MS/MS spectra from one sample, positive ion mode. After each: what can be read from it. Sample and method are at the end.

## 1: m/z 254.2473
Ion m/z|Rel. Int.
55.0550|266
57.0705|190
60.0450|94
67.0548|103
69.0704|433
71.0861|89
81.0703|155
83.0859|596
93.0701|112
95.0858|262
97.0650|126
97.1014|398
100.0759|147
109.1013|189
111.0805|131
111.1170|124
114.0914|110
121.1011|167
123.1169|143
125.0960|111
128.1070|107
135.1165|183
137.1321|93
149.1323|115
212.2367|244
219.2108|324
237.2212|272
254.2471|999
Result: Ion C16H32NO+, likely [M+H]+ of C16H31NO; structure open. Likely class: Fatty Acyls. Observed at 6.1 min.
Peak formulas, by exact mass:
  55.0550 C4H7+
  57.0705 C4H9+
  60.0450 C2H6NO+
  67.0548 C5H7+
  69.0704 C5H9+
  71.0861 C5H11+
  81.0703 C6H9+
  83.0859 C6H11+
  93.0701 C7H9+
  95.0858 C7H11+
  97.0650 C6H9O+
  97.1014 C7H13+
  100.0759 C5H10NO+
  109.1013 C8H13+
  111.0805 C7H11O+
  111.1170 C8H15+
  114.0914 C6H12NO+
  121.1011 C9H13+
  123.1169 C9H15+
  125.0960 C8H13O+
  128.1070 C7H14NO+
  135.1165 C10H15+
  137.1321 C10H17+
  212.2367 C14H30N+ (loss of C2H2O)
  219.2108 C16H27+ (loss of H2O + NH3)
  237.2212 C16H29O+ (loss of NH3)
  254.2471 precursor

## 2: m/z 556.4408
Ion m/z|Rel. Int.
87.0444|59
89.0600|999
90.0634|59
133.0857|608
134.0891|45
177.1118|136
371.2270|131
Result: [M+NH4]+ of C28H58O9; probably Octaethylene glycol monododecyl ether, CCCCCCCCCCCCOCCOCCOCCOCCOCCOCCOCCOCCO or a near isomer. Likely class: Organooxygen compounds. Observed at 5.9 min.
Candidates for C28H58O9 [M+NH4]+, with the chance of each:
  0.73 Octaethylene glycol monododecyl ether, CCCCCCCCCCCCOCCOCCOCCOCCOCCOCCOCCOCCO
  0.27 not listed
Peak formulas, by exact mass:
  87.0444 C4H7O2+
  89.0600 C4H9O2+
  133.0857 C6H13O3+
  177.1118 C8H17O4+
  371.2270 C16H35O9+

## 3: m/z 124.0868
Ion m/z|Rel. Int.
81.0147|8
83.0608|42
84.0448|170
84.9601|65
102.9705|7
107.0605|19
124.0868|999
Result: Tentative composition C6H10N3+. Observed at 6.0 min.

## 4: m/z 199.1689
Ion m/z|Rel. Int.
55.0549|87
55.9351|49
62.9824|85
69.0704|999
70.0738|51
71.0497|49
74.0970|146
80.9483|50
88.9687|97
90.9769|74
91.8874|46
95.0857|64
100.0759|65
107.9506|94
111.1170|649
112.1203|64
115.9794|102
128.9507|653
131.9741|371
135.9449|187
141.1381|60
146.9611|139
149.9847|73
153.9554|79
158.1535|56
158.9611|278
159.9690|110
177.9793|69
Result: Ion C12H23O2+, likely [M+H]+ of C12H22O2; structure open. Much of the strong signal is not assigned to this ion. Observed at 6.1 min.

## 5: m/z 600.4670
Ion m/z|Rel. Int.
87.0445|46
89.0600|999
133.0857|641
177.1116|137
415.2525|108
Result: [M+NH4]+ of C30H62O10; probably Polidocanol, CCCCCCCCCCCCOCCOCCOCCOCCOCCOCCOCCOCCOCCO or a near isomer. Likely class: Organooxygen compounds. Observed at 5.9 min.
Candidates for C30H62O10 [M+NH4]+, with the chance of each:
  0.85 Polidocanol, CCCCCCCCCCCCOCCOCCOCCOCCOCCOCCOCCOCCOCCO
  0.15 not listed
Peak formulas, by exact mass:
  87.0445 C4H7O2+
  89.0600 C4H9O2+
  133.0857 C6H13O3+
  177.1116 C8H17O4+
  415.2525 C18H39O10+

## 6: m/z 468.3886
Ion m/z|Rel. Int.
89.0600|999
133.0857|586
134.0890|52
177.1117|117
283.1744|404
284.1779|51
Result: Ion C24H54NO7+, likely [M+NH4]+ of C24H50O7; structure open. Likely class: Organooxygen compounds. Observed at 5.9 min.
Candidates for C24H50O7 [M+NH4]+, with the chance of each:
  0.15 Hexaethylene glycol monododecyl ether, CCCCCCCCCCCCOCCOCCOCCOCCOCCOCCO
  0.05 CCCCCCCCCCC(C)OCCOCCOCCOCCOCCOCCO (in silico)
  0.04 CCCCCCCC(CCCC)OCCOCCOCCOCCOCCOCCO
  0.76 not listed
Peak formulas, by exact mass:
  283.1744 C12H27O7+

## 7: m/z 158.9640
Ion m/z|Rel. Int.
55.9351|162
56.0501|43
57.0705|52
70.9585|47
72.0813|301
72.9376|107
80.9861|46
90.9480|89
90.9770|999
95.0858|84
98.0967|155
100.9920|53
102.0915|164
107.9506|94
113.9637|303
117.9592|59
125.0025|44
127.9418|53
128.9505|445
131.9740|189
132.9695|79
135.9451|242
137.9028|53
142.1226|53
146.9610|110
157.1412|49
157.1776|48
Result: Likely inorganic or metal-containing ion. Observed at 5.9 min.

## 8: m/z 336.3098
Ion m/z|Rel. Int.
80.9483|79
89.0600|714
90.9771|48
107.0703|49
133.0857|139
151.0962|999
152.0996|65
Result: [M+NH4]+ of C18H38O4; probably Triethylene Glycol Monododecyl Ether, CCCCCCCCCCCCOCCOCCOCCO or a near isomer. Likely class: Organooxygen compounds. Observed at 6.0 min.
Candidates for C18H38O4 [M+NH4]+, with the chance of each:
  0.78 Triethylene Glycol Monododecyl Ether, CCCCCCCCCCCCOCCOCCOCCO
  0.05 2-[2-(2-dodecan-2-yloxyethoxy)ethoxy]ethanol, CCCCCCCCCCC(C)OCCOCCOCCO
  0.04 2-[2-(2-dodecan-3-yloxyethoxy)ethoxy]ethanol, CCCCCCCCCC(CC)OCCOCCOCCO
  0.13 not listed
Peak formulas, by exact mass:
  107.0703 C4H11O3+
  151.0962 C6H15O4+

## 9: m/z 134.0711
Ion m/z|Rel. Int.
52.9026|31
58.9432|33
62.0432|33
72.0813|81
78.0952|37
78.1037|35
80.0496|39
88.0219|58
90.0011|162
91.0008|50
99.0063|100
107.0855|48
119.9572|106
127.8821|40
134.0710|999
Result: Tentative composition C7H8N3+. A better scan would help confirm this. Observed at 5.9 min.

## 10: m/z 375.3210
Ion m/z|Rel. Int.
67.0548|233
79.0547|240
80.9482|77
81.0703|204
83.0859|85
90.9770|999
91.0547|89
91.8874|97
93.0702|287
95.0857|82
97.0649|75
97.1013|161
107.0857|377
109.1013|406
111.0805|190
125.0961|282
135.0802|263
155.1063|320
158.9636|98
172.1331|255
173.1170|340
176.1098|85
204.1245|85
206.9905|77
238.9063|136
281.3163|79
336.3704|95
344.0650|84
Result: No confident formula. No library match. Observed at 5.9 min.

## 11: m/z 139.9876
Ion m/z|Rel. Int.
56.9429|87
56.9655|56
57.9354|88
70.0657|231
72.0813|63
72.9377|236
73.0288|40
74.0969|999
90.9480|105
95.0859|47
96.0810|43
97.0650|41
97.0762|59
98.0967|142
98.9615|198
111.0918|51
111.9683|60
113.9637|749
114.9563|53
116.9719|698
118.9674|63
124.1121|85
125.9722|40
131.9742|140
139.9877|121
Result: Likely inorganic or metal-containing ion. A better scan would help confirm this. Observed at 6.0 min.

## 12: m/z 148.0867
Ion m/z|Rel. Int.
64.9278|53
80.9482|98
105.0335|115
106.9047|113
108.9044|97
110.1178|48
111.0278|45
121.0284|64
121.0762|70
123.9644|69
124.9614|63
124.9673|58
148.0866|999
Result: The ion is C8H10N3+. A better scan would help confirm this. Observed at 6.1 min.

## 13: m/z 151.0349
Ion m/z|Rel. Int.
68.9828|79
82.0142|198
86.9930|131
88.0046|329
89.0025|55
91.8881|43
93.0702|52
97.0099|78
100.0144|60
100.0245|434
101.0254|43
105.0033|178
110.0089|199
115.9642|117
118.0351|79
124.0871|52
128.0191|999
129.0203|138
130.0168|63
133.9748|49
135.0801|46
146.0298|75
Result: Likely magnesium adduct ion: MgC5H7N2O2+. A better scan would help confirm this. Observed at 5.9 min.

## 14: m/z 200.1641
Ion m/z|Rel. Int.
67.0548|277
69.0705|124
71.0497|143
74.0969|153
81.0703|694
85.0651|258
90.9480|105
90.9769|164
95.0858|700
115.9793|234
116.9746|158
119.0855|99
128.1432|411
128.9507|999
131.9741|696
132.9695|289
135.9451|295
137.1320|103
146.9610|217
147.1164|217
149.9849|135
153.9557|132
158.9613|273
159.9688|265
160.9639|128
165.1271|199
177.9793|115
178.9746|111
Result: Tentative composition C11H22NO2+. A better scan would help confirm this. Much of the strong signal is not assigned to this ion. Observed at 5.9 min.

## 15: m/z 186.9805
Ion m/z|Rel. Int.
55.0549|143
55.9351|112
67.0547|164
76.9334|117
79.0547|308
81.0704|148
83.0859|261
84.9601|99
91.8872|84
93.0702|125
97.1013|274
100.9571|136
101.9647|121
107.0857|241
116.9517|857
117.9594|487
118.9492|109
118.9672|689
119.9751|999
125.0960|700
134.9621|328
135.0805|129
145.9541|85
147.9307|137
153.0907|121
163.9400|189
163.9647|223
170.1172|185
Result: Likely inorganic or metal-containing ion. Observed at 5.9 min.

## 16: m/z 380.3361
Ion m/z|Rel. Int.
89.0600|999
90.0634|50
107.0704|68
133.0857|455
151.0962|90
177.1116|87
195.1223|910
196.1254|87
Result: [M+NH4]+ of C20H42O5; a weak lead is 3,6,9,12-Tetraoxatetracosan-1-ol, CCCCCCCCCCCCOCCOCCOCCOCCO or something close to it. Likely class: Organooxygen compounds. Observed at 6.0 min.
Candidates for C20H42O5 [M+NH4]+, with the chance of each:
  0.69 3,6,9,12-Tetraoxatetracosan-1-ol, CCCCCCCCCCCCOCCOCCOCCOCCO
  0.09 2-[2-[2-(2-dodecan-2-yloxyethoxy)ethoxy]ethoxy]ethanol, CCCCCCCCCCC(C)OCCOCCOCCOCCO
  0.06 2-[2-[2-(2-dodecan-3-yloxyethoxy)ethoxy]ethoxy]ethanol, CCCCCCCCCC(CC)OCCOCCOCCOCCO
  0.16 not listed
Peak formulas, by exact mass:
  107.0704 C4H11O3+
  151.0962 C6H15O4+
  195.1223 C8H19O5+

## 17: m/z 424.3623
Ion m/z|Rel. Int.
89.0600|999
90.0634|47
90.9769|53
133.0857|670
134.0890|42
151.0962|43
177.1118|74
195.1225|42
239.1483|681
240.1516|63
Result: [M+NH4]+ of C22H46O6; probably Laureth-5, CCCCCCCCCCCCOCCOCCOCCOCCOCCO or a near isomer. Likely class: Organooxygen compounds. Observed at 5.9 min.
Candidates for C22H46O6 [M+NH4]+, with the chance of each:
  0.49 Laureth-5, CCCCCCCCCCCCOCCOCCOCCOCCOCCO
  0.17 CCCCCCCCCCC(C)OCCOCCOCCOCCOCCO
  0.09 CCCCCCCCCC(CC)OCCOCCOCCOCCOCCO
  0.04 CCCCCCCC(CCCC)OCCOCCOCCOCCOCCO
  0.21 not listed
Peak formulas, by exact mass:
  151.0962 C6H15O4+
  195.1225 C8H19O5+
  239.1483 C10H23O6+

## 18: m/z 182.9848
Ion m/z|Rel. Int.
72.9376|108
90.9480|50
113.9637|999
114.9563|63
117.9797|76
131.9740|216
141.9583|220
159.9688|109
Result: Likely inorganic or metal-containing ion. Observed at 6.0 min.

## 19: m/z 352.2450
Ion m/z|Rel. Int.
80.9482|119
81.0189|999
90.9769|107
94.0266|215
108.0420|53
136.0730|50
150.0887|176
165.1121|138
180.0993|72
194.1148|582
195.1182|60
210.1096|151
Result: Ion C18H35NNaO4+, likely [M+Na]+ of C18H35NO4; structure open. Observed at 5.9 min.
Candidates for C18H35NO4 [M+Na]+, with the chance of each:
  0.19 CCCCCCCCC1OOC(CCCCCCCC(N)=O)O1 (in silico)
  0.81 not listed
Peak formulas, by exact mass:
  81.0189 CH5O4+
  94.0266 C3H5NNaO+
  108.0420 C4H7NNaO+
  136.0730 C6H11NNaO+
  150.0887 C7H13NNaO+
  165.1121 C7H17O4+
  180.0993 C8H15NNaO2+
  194.1148 C9H17NNaO2+
  210.1096 C9H17NNaO3+

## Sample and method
Instrument: Q Exactive
Study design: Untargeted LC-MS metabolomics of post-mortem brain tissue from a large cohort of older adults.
This injection: run type: blank
Data set: ROSMAP - U19-600 LCMS Metabolomics Sample Cohort
